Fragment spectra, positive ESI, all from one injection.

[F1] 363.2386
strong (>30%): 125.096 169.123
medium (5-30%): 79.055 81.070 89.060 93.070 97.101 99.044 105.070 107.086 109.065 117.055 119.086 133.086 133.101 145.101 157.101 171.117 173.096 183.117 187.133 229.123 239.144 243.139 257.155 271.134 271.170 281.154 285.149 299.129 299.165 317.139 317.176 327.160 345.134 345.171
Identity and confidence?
Ion C18H35O7+, likely [M+H]+ of C18H34O7; structure open. A better scan would help confirm this. RT = 364 s.
Fragment ions: m/z 187.133 C10H19O3+; m/z 183.117 C14H15+; m/z 173.096 C12H13O+; m/z 171.117 C13H15+; m/z 169.123 C10H17O2+; m/z 157.101 C12H13+; m/z 145.101 C11H13+; m/z 125.096 C8H13O+; m/z 119.086 C9H11+; m/z 117.055 C5H9O3+; m/z 109.065 C7H9O+; m/z 107.086 C8H11+; m/z 105.070 C8H9+; m/z 99.044 C5H7O2+; m/z 97.101 C7H13+; m/z 93.070 C7H9+; m/z 89.060 C4H9O2+; m/z 81.070 C6H9+; m/z 79.055 C6H7+

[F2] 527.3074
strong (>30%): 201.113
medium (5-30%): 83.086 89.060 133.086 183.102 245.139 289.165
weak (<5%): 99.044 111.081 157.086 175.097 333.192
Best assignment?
Likely O=C(CCCCCCC(=O)OCCOCCOCCOCCO)OCCOCCOCCOCCO (C24H46O12, [M+H]+). RT = 366 s.
Ranked candidates for C24H46O12 [M+H]+: O=C(CCCCCCC(=O)OCCOCCOCCOCCO)OCCOCCOCCOCCO, p=0.74; other, p=0.26
Fragment ions: m/z 289.165 C14H25O6+; m/z 245.139 C12H21O5+; m/z 201.113 C10H17O4+; m/z 183.102 C10H15O3+; m/z 111.081 C7H11O+; m/z 89.060 C4H9O2+; m/z 83.086 C6H11+

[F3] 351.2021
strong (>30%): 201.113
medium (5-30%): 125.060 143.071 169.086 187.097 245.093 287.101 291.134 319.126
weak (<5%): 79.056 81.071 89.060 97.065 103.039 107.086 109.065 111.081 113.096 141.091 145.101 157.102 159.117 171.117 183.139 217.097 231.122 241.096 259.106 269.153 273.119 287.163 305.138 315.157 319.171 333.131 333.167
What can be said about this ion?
[M+H]+ of C16H30O8; a weak lead is O=C(O)CCCCCCC(=O)OCCOCCOCCOCCO or something close to it. RT = 367 s.
Fragment ions: m/z 201.113 C10H17O4+; m/z 187.097 C9H15O4+; m/z 169.086 C9H13O3+; m/z 143.071 C7H11O3+; m/z 125.060 C7H9O2+; m/z 111.081 C7H11O+

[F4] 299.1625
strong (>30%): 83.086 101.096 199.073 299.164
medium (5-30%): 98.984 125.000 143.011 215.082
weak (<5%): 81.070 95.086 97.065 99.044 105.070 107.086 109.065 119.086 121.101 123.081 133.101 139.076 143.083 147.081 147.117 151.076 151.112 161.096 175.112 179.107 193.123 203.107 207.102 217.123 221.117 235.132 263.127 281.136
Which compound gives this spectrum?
[M+H]+ of C12H27O6P; probably Bis(2-butoxyethyl) hydrogen phosphate, CCCCOCCOP(=O)(O)OCCOCCCC or a near isomer. Class: Organic phosphoric acids and derivatives. RT = 365 s.
Ranked candidates for C12H27O6P [M+H]+: Bis(2-butoxyethyl) hydrogen phosphate, CCCCOCCOP(=O)(O)OCCOCCCC, p=0.28; other, p=0.72
Fragment ions: m/z 299.164 precursor; m/z 199.073 C6H16O5P+; m/z 143.011 C2H8O5P+; m/z 125.000 C2H6O4P+; m/z 101.096 C6H13O+; m/z 98.984 H4O4P+; m/z 83.086 C6H11+

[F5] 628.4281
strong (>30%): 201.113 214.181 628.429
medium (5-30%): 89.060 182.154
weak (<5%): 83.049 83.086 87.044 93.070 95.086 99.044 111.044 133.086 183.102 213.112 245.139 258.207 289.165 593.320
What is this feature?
Fragments with one fitting formula: 89.060 C4H9O2+. Tentative formulas, best first: C30H62NO12+, score 0.46. RT = 368 s

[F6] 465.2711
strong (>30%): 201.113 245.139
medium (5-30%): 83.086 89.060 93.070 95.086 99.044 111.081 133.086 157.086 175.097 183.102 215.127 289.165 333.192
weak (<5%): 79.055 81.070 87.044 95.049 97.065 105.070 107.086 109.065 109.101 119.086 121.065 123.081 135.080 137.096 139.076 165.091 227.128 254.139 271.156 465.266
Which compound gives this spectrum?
Ion C22H41O10+, likely [M+H]+ of C22H40O10; structure open. RT = 358 s.
Ranked candidates for C22H40O10 [M+H]+: O=C1CCCCCCC(=O)OCCOCCOCCOCCOCCOCCOCCO1 (in silico), p=0.10; other, p=0.90
Fragment ions: m/z 465.266 precursor; m/z 333.192 C16H29O7+; m/z 289.165 C14H25O6+; m/z 245.139 C12H21O5+; m/z 227.128 C12H19O4+; m/z 215.127 C11H19O4+; m/z 201.113 C10H17O4+; m/z 183.102 C10H15O3+; m/z 175.097 C8H15O4+; m/z 165.091 C10H13O2+; m/z 157.086 C8H13O3+; m/z 139.076 C8H11O2+; m/z 121.065 C8H9O+; m/z 111.081 C7H11O+; m/z 99.044 C5H7O2+; m/z 95.086 C7H11+; m/z 93.070 C7H9+; m/z 89.060 C4H9O2+; m/z 83.086 C6H11+

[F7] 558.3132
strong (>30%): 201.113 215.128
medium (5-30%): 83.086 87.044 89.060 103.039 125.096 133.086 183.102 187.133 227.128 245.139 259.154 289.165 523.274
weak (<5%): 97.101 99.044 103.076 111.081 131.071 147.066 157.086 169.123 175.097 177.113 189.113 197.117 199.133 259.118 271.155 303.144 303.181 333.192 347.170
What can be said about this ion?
Ion C24H48NO13+, likely [M+NH4]+ of C24H44O13; structure open. Class: Carboxylic acids and derivatives. RT = 371 s.
Ranked candidates for C24H44O13 [M+NH4]+: O=C(O)CCCCCCC(=O)OCCOCCOCCOCCOCCOCCOCCOCC(=O)O (in silico), p=0.14; other, p=0.86
Fragment ions: m/z 303.181 C15H27O6+; m/z 303.144 C14H23O7+; m/z 289.165 C14H25O6+; m/z 271.155 C14H23O5+; m/z 259.154 C13H23O5+; m/z 245.139 C12H21O5+; m/z 227.128 C12H19O4+; m/z 215.128 C11H19O4+; m/z 201.113 C10H17O4+; m/z 189.113 C9H17O4+; m/z 187.133 C10H19O3+; m/z 183.102 C10H15O3+; m/z 125.096 C8H13O+; m/z 111.081 C7H11O+; m/z 103.039 C4H7O3+; m/z 99.044 C5H7O2+; m/z 89.060 C4H9O2+; m/z 87.044 C4H7O2+; m/z 83.086 C6H11+

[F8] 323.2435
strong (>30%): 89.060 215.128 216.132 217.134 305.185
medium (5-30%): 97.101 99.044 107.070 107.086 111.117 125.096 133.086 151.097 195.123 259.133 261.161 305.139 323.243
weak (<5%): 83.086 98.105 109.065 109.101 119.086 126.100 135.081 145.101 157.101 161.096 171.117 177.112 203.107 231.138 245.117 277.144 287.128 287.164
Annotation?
Best ion formula, uncertain: C16H35O6+. The call may need more than this one scan. Some main peaks are unassigned, so the spectrum may be mixed. RT = 361 s

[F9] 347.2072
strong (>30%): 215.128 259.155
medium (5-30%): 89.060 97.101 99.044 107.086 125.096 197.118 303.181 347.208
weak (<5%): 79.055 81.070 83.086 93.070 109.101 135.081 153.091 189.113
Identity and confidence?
Ion C17H31O7+, likely [M+H]+ of C17H30O7; structure open. RT = 372 s.
Ranked candidates: 1,4,7,10,13-pentaoxacyclodocosane-14,22-dione, O=C1CCCCCCCC(=O)OCCOCCOCCOCCO1 as [M+H]+, p=0.48; bis[2-(2-hydroxyethoxy)ethyl] nonanedioate, O=C(CCCCCCCC(=O)OCCOCCO)OCCOCCO as [M+H-H2O]+, p=0.10; other, p=0.42
Fragment ions: m/z 347.208 precursor; m/z 303.181 C15H27O6+; m/z 259.155 C13H23O5+; m/z 215.128 C11H19O4+; m/z 197.118 C11H17O3+; m/z 189.113 C9H17O4+; m/z 125.096 C8H13O+; m/z 107.086 C8H11+; m/z 99.044 C5H7O2+; m/z 97.101 C7H13+; m/z 89.060 C4H9O2+; m/z 83.086 C6H11+; m/z 79.055 C6H7+

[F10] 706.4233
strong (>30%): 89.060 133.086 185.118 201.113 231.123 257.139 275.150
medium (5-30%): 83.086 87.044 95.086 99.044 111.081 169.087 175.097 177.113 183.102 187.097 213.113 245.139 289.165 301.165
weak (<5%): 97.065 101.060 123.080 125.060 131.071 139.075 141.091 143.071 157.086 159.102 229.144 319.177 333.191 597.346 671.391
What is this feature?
Ion C31H64NO16+, likely [M+NH4]+ of C31H60O16; structure open. RT = 357 s.
Fragment ions: m/z 333.191 C16H29O7+; m/z 301.165 C15H25O6+; m/z 289.165 C14H25O6+; m/z 275.150 C13H23O6+; m/z 257.139 C13H21O5+; m/z 245.139 C12H21O5+; m/z 231.123 C11H19O5+; m/z 229.144 C12H21O4+; m/z 213.113 C11H17O4+; m/z 201.113 C10H17O4+; m/z 187.097 C9H15O4+; m/z 185.118 C10H17O3+; m/z 183.102 C10H15O3+; m/z 177.113 C8H17O4+; m/z 175.097 C8H15O4+; m/z 169.087 C9H13O3+; m/z 159.102 C8H15O3+; m/z 111.081 C7H11O+; m/z 99.044 C5H7O2+; m/z 95.086 C7H11+; m/z 89.060 C4H9O2+; m/z 87.044 C4H7O2+; m/z 83.086 C6H11+

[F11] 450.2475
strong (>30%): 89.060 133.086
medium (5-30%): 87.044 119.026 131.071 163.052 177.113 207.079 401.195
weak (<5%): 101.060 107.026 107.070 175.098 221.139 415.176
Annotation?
Fragments with one fitting formula: 131.071 C6H11O3+, 89.060 C4H9O2+, 87.044 C4H7O2+. Tentative formulas, best first: C22H37NNaO7+, score 0.09. RT = 359 s

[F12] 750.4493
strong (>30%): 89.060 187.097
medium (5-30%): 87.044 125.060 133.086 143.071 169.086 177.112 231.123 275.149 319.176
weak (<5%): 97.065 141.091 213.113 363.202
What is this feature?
Ion C33H68NO17+, likely [M+NH4]+ of C33H64O17; structure open. RT = 364 s.
Ranked candidates for C33H64O17 [M+NH4]+: O=C(O)CCCCCC(=O)OCCOCCOCCOCCOCCOCCOCCOCCOCCOCCOCCOCCOCCO (in silico), p=0.11; CC(OCCOCCOCCOCCOCCOCCOCCOCCOCCOCCOCCOCCOCCOCCO)=C(C)C(=O)O, p=0.04; other, p=0.85
Fragment ions: m/z 319.176 C15H27O7+; m/z 275.149 C13H23O6+; m/z 231.123 C11H19O5+; m/z 187.097 C9H15O4+; m/z 177.112 C8H17O4+; m/z 169.086 C9H13O3+; m/z 143.071 C7H11O3+; m/z 125.060 C7H9O2+; m/z 89.060 C4H9O2+; m/z 87.044 C4H7O2+

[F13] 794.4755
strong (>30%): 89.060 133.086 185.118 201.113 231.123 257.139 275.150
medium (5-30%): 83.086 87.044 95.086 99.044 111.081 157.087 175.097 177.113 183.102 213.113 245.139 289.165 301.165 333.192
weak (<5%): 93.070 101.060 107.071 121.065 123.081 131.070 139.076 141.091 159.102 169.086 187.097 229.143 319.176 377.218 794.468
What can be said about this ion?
Ion C35H72NO18+, likely [M+NH4]+ of C35H68O18; structure open. A better scan would help confirm this. RT = 367 s.
Fragment ions: m/z 794.468 precursor; m/z 333.192 C16H29O7+; m/z 301.165 C15H25O6+; m/z 289.165 C14H25O6+; m/z 275.150 C13H23O6+; m/z 257.139 C13H21O5+; m/z 245.139 C12H21O5+; m/z 231.123 C11H19O5+; m/z 229.143 C12H21O4+; m/z 213.113 C11H17O4+; m/z 201.113 C10H17O4+; m/z 187.097 C9H15O4+; m/z 185.118 C10H17O3+; m/z 183.102 C10H15O3+; m/z 177.113 C8H17O4+; m/z 175.097 C8H15O4+; m/z 169.086 C9H13O3+; m/z 159.102 C8H15O3+; m/z 157.087 C8H13O3+; m/z 141.091 C8H13O2+; m/z 111.081 C7H11O+; m/z 99.044 C5H7O2+; m/z 95.086 C7H11+; m/z 89.060 C4H9O2+; m/z 87.044 C4H7O2+; m/z 83.086 C6H11+

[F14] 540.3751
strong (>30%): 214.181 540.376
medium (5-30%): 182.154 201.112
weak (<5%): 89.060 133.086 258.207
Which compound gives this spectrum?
Best ion formula, uncertain: C26H54NO10+. The call may need more than this one scan. RT = 356 s.
Fragment ions: m/z 540.376 precursor; m/z 214.181 C12H24NO2+; m/z 201.112 C10H17O4+; m/z 182.154 C11H20NO+; m/z 89.060 C4H9O2+

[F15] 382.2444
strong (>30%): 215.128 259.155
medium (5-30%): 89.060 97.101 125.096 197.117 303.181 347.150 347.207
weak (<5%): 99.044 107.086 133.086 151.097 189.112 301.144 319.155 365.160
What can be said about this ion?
The ion is C17H36NO8+. A better scan would help confirm this. Some main peaks are unassigned, so the spectrum may be mixed. RT = 368 s

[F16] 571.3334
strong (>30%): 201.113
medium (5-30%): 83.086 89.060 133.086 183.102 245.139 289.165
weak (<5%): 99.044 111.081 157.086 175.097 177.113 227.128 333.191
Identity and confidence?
Ion C26H51O13+, likely [M+H]+ of C26H50O13; structure open. RT = 373 s.
Fragment ions: m/z 289.165 C14H25O6+; m/z 245.139 C12H21O5+; m/z 201.113 C10H17O4+; m/z 183.102 C10H15O3+; m/z 111.081 C7H11O+; m/z 99.044 C5H7O2+; m/z 89.060 C4H9O2+; m/z 83.086 C6H11+

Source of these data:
Source given for the study: environmental samples
Acquired on: Q Exactive
Preparation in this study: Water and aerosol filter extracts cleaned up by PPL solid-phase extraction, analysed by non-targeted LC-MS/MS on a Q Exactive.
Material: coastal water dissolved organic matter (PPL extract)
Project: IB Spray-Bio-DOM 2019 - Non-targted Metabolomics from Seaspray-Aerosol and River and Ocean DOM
